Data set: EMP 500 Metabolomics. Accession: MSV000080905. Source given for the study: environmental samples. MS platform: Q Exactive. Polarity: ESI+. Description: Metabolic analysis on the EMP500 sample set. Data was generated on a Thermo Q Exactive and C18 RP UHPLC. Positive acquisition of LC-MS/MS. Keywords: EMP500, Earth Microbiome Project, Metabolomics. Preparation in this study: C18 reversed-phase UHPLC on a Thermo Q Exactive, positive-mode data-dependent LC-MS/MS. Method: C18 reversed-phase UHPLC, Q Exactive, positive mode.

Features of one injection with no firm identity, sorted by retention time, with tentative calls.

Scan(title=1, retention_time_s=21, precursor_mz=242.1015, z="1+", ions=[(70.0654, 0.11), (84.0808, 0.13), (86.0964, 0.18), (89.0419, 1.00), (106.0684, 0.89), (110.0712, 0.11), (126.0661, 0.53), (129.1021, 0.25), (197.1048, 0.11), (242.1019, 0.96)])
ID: Ion formula probably C11H16NO5+. A better scan would help confirm this.

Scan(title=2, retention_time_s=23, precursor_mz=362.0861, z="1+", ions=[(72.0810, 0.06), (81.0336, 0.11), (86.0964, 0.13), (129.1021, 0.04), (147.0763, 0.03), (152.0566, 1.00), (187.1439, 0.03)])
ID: Low-mass fragments fit 86.0964 C5H12N+, 81.0336 C5H5O+, 72.0810 C4H10N+. No formula scored well. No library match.

Scan(title=3, retention_time_s=24, precursor_mz=403.2301, z="1+", ions=[(70.0654, 0.47, "C4H8N+"), (72.0810, 0.67, "C4H10N+"), (86.0965, 1.00, "C5H12N+"), (116.0705, 0.32, "C5H10NO2+"), (171.1491, 0.25, "C9H19N2O+"), (175.1190, 0.75, "C6H15N4O2+"), (185.1648, 0.25, "C10H21N2O+"), (201.1232, 0.40, "C9H17N2O3+"), (288.2024, 0.86, "C12H26N5O3+ loss of C4H5NO3"), (403.2297, 0.87, "precursor")])
ID: Ion C16H31N6O6+, likely [M+H]+ of C16H30N6O6; structure open. Likely class: Polypeptides.
Possible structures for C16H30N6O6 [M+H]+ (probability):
- aspartylleucylarginine, CC(C)CC(NC(=O)C(N)CC(=O)O)C(=O)NC(CCCN=C(N)N)C(=O)O: 0.30
- Asp-Ile-Arg, CCC(C)C(NC(=O)C(N)CC(=O)O)C(=O)NC(CCCN=C(N)N)C(=O)O: 0.25
- none of these: 0.45

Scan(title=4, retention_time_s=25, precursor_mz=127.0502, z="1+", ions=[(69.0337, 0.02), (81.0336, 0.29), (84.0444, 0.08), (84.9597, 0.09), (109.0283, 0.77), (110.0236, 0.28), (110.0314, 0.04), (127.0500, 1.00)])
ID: Composition C5H7N2O2+; not identified further.

Scan(title=5, retention_time_s=26, precursor_mz=389.2031, z="1+", ions=[(72.0810, 0.18, "C4H10N+"), (84.0444, 0.19, "C4H6NO+"), (86.0965, 1.00, "C5H12N+"), (102.0549, 0.13, "C4H8NO2+"), (129.1021, 0.35, "C6H13N2O+"), (130.0498, 0.26, "C5H8NO3+"), (147.0763, 0.36, "C5H11N2O3+"), (148.0604, 0.13, "C5H10NO4+"), (197.1284, 0.13, "C10H17N2O2+ loss of C6H12N2O5"), (215.1391, 0.18, "C10H19N2O3+ loss of C6H10N2O4")])
ID: Ion formula probably C16H29N4O7+. This ion alone may not settle the call.

Scan(title=6, retention_time_s=26, precursor_mz=132.1019, z="1+", ions=[(72.0810, 0.38, "C4H10N+ loss of C2H4O2"), (72.9374, 0.05), (86.0965, 1.00, "C5H12N+ loss of CH2O2"), (87.0997, 0.04), (90.9032, 0.03), (113.9636, 0.03), (132.1019, 0.75, "precursor")])
ID: Tentatively Leucine, CC(C)CC(N)C(=O)O or a related isomer (C6H13NO2, [M+H]+). Likely class: Carboxylic acids and derivatives.
Possible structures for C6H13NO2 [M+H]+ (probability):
- Leucine, CC(C)CC(N)C(=O)O: 0.26
- Isoleucine, CCC(C)C(N)C(=O)O: 0.09
- none of these: 0.65

Scan(title=7, retention_time_s=26, precursor_mz=361.2083, z="1+", ions=[(72.0810, 0.28, "C4H10N+"), (74.0602, 0.32, "C3H8NO+"), (86.0965, 1.00, "C5H12N+"), (129.1021, 0.26, "C6H13N2O+"), (143.1178, 0.25, "C7H15N2O+"), (150.0773, 0.19), (152.0567, 0.73), (187.1440, 0.34, "C9H19N2O2+ loss of C6H10N2O4"), (191.1024, 0.29, "C7H15N2O4+ loss of C8H14N2O2"), (215.1390, 0.23, "C10H19N2O3+ loss of C5H10N2O3")])
ID: Ion formula probably C15H29N4O6+. A better scan would help confirm this.

Scan(title=8, retention_time_s=29, precursor_mz=359.2289, z="1+", ions=[(70.0655, 0.13, "C4H8N+"), (72.0811, 0.47, "C4H10N+"), (84.0445, 0.12, "C4H6NO+"), (86.0965, 0.82, "C5H12N+"), (129.1023, 0.15, "C6H13N2O+"), (130.0499, 0.51, "C5H8NO3+"), (147.0765, 1.00, "C5H11N2O3+"), (150.0775, 0.11), (185.1649, 0.38, "C10H21N2O+ loss of C6H10N2O4"), (213.1598, 0.11, "C11H21N2O2+ loss of C5H10N2O3")])
ID: Ion C16H31N4O5+, likely [M+H]+ of C16H30N4O5; structure open. Likely class: Polypeptides.
Possible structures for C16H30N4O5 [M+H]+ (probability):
- Val-Leu-Gln, CC(C)CC(NC(=O)C(N)C(C)C)C(=O)NC(CCC(N)=O)C(=O)O: 0.21
- Val-Ile-Gln, CCC(C)C(NC(=O)C(N)C(C)C)C(=O)NC(CCC(N)=O)C(=O)O: 0.12
- none of these: 0.67

Scan(title=9, retention_time_s=30, precursor_mz=405.1981, z="1+", ions=[(72.0811, 0.28, "C4H10N+"), (86.0965, 1.00, "C5H12N+"), (143.1180, 0.27, "C7H15N2O+"), (173.1286, 0.14, "C8H17N2O2+"), (185.1649, 0.25, "C10H21N2O+"), (187.1442, 0.13, "C9H19N2O2+"), (197.1284, 0.10, "C10H17N2O2+"), (201.1235, 0.19, "C9H17N2O3+"), (213.1598, 0.16, "C11H21N2O2+ loss of C5H8N2O6"), (217.0821, 0.12, "C8H13N2O5+ loss of C8H16N2O3")])
ID: Ion C16H29N4O8+, likely [M+H]+ of C16H28N4O8; structure open.

Scan(title=10, retention_time_s=31, precursor_mz=346.1976, z="1+", ions=[(70.0654, 0.05, "C4H8N+"), (72.0810, 0.48, "C4H10N+"), (84.0809, 0.04, "C5H10N+"), (86.0965, 1.00, "C5H12N+"), (129.1022, 0.13, "C6H13N2O+"), (133.0608, 0.04), (185.1649, 0.62, "C10H21N2O+ loss of C5H7NO5"), (186.1686, 0.04), (213.1598, 0.20, "C11H21N2O2+ loss of C4H7NO4"), (233.1133, 0.06, "C9H17N2O5+ loss of C6H11NO")])
ID: Ion C15H28N3O6+, likely [M+H]+ of C15H27N3O6; structure open. Likely class: Polypeptides.
Possible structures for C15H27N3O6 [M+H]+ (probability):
- Val-Leu-Asp, CC(C)CC(NC(=O)C(N)C(C)C)C(=O)NC(CC(=O)O)C(=O)O: 0.11
- Val-Ile-Asp, CCC(C)C(NC(=O)C(N)C(C)C)C(=O)NC(CC(=O)O)C(=O)O: 0.05
- Leu-Val-Asp, CC(C)CC(N)C(=O)NC(C(=O)NC(CC(=O)O)C(=O)O)C(C)C: 0.03
- none of these: 0.81

Scan(title=11, retention_time_s=32, precursor_mz=343.1981, z="1+", ions=[(70.0654, 0.25, "C4H8N+"), (72.0810, 0.14, "C4H10N+"), (86.0965, 1.00, "C5H12N+"), (116.0706, 0.55, "C5H10NO2+"), (183.1129, 0.19, "C9H15N2O2+ loss of C6H12N2O3"), (196.0605, 0.21, "C9H10NO4+ loss of C6H17N3O"), (200.1394, 0.07, "C9H18N3O2+ loss of C6H9NO3"), (211.1077, 0.13, "C10H15N2O3+ loss of C5H12N2O2"), (213.0872, 0.09, "C9H13N2O4+ loss of C6H14N2O"), (228.1344, 0.40, "C10H18N3O3+ loss of C5H9NO2")])
ID: Tentatively Leu-Asn-Pro, CC(C)CC(N)C(=O)NC(CC(N)=O)C(=O)N1CCCC1C(=O)O or a related isomer (C15H26N4O5, [M+H]+). Likely class: Polypeptides.
Possible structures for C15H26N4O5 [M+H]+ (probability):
- Leu-Asn-Pro, CC(C)CC(N)C(=O)NC(CC(N)=O)C(=O)N1CCCC1C(=O)O: 0.52
- Ile-Asn-Pro, CCC(C)C(N)C(=O)NC(CC(N)=O)C(=O)N1CCCC1C(=O)O: 0.08
- none of these: 0.40

Scan(title=12, retention_time_s=32, precursor_mz=188.1282, z="1+", ions=[(71.0858, 0.18, "C5H11+ loss of C4H7NO3"), (72.0811, 0.14, "C4H10N+ loss of C5H8O3"), (75.0555, 0.13), (84.0809, 0.11, "C5H10N+ loss of C4H8O3"), (86.0965, 0.90, "C5H12N+ loss of C4H6O3"), (100.1121, 1.00, "C6H14N+ loss of C3H4O3"), (120.0808, 0.10, "C8H10N+ loss of CH8O3"), (132.1019, 0.33, "C6H14NO2+ loss of C3H4O"), (143.1179, 0.43), (188.1281, 0.54, "precursor")])
ID: Ion C9H18NO3+, likely [M+H]+ of C9H17NO3; structure open.

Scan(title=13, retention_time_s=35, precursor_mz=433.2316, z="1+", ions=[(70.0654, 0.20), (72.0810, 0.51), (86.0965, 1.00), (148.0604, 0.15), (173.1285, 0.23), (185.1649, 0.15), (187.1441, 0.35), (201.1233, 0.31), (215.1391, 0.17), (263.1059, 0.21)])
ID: Low-mass fragments fit 173.1285 C8H17N2O2+, 148.0604 C5H10NO4+, 86.0965 C5H12N+, 72.0810 C4H10N+, 70.0654 C4H8N+. Candidate ion formulas, none certain: C23H33N2O6+ 0.11. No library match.

Scan(title=14, retention_time_s=35, precursor_mz=360.2132, z="1+", ions=[(70.0654, 0.04), (72.0810, 0.36, "C4H10N+"), (86.0965, 1.00, "C5H12N+"), (87.0997, 0.04), (129.1021, 0.03), (148.0604, 0.12, "C5H10NO4+"), (185.1648, 0.58, "C10H21N2O+ loss of C6H9NO5"), (199.1804, 0.06, "C11H23N2O+ loss of C5H7NO5"), (213.1597, 0.22, "C11H21N2O2+ loss of C5H9NO4"), (247.1286, 0.07, "C10H19N2O5+ loss of C6H11NO")])
ID: Tentatively Ile-Val-Glu, CCC(C)C(N)C(=O)NC(C(=O)NC(CCC(=O)O)C(=O)O)C(C)C or a related isomer (C16H29N3O6, [M+H]+). Likely class: Polypeptides.
Possible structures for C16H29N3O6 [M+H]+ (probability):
- Ile-Val-Glu, CCC(C)C(N)C(=O)NC(C(=O)NC(CCC(=O)O)C(=O)O)C(C)C: 0.41
- Leu-Val-Glu, CC(C)CC(N)C(=O)NC(C(=O)NC(CCC(=O)O)C(=O)O)C(C)C: 0.06
- Val-Ile-Glu, CCC(C)C(NC(=O)C(N)C(C)C)C(=O)NC(CCC(=O)O)C(=O)O: 0.04
- none of these: 0.49

Scan(title=15, retention_time_s=37, precursor_mz=310.1748, z="1+", ions=[(70.0654, 0.60, "C4H8N+"), (72.0810, 0.43, "C4H10N+"), (84.0809, 0.25, "C5H10N+"), (86.0965, 1.00, "C5H12N+"), (105.0699, 0.60, "C8H9+"), (120.0808, 0.21, "C8H10N+ loss of C5H15N2NaO4"), (122.0965, 0.57, "C8H12N+ loss of C5H13N2NaO4"), (129.1023, 0.37, "C6H13N2O+ loss of C7H12NNaO3"), (213.1234, 0.52, "C10H17N2O3+ loss of C3H8NNaO"), (310.1739, 0.55, "precursor")])
ID: Ion C13H25N3NaO4+, likely [M+Na]+ of C13H25N3O4; structure open. This ion alone may not settle the call.
